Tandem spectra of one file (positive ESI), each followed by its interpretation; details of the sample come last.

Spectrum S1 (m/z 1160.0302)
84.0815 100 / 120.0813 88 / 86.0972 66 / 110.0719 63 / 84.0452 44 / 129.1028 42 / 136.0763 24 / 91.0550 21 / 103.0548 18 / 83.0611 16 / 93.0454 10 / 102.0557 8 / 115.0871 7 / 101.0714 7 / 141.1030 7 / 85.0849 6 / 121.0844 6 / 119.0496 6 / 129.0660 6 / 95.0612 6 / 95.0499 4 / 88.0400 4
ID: By mass alone: 141.1030 C7H13N2O+, 136.0763 C8H10NO+, 129.0660 C5H9N2O2+, 120.0813 C8H10N+, 115.0871 C5H11N2O+, 110.0719 C5H8N3+, 103.0548 C8H7+, 102.0557 C4H8NO2+, 101.0714 C4H9N2O+, 95.0612 C5H7N2+, 93.0454 C5H5N2+, 91.0550 C7H7+, 86.0972 C5H12N+, 84.0815 C5H10N+, 84.0452 C4H6NO+, 83.0611 C4H7N2+. Often a marker: 136.0763 (tyrosine immonium), 120.0813 (phenylalanine immonium), 110.0719 (histidine immonium); isomers are possible. RT 358 s.

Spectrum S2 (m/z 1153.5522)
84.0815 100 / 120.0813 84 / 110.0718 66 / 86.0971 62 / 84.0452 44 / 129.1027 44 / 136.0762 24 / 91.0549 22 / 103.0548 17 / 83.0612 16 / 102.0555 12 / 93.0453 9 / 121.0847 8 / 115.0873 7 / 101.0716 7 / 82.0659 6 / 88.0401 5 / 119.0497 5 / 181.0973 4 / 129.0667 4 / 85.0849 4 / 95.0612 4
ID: By mass alone: 120.0813 C8H10N+, 115.0873 C5H11N2O+, 110.0718 C5H8N3+, 103.0548 C8H7+, 102.0555 C4H8NO2+, 101.0716 C4H9N2O+, 93.0453 C5H5N2+, 91.0549 C7H7+, 86.0971 C5H12N+, 84.0815 C5H10N+, 84.0452 C4H6NO+, 83.0612 C4H7N2+, 82.0659 C5H8N+. Often a marker: 120.0813 (phenylalanine immonium), 110.0718 (histidine immonium), 91.0549 (benzyl or tropylium); isomers are possible. RT 361 s.

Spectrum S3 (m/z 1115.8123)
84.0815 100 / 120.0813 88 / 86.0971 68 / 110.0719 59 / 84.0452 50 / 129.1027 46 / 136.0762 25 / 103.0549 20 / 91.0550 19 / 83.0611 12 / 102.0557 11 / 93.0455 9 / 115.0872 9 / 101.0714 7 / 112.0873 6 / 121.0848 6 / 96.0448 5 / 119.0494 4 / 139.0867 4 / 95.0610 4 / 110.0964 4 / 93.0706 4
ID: By mass alone: 120.0813 C8H10N+, 115.0872 C5H11N2O+, 112.0873 C5H10N3+, 110.0719 C5H8N3+, 103.0549 C8H7+, 102.0557 C4H8NO2+, 101.0714 C4H9N2O+, 93.0455 C5H5N2+, 91.0550 C7H7+, 86.0971 C5H12N+, 84.0815 C5H10N+, 84.0452 C4H6NO+, 83.0611 C4H7N2+. Often a marker: 120.0813 (phenylalanine immonium), 110.0719 (histidine immonium), 91.0550 (benzyl or tropylium); isomers are possible. RT 363 s.

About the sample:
Species: Mus musculus
Mass spectrometer: Q Exactive Plus
Health: influenza
Latitude and longitude as deposited: 35.19 N, 97.44 W
Extract: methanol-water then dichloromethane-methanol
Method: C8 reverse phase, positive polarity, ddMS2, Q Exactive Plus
Material: lung tissue
Treatment: influenza A virus infection
Study: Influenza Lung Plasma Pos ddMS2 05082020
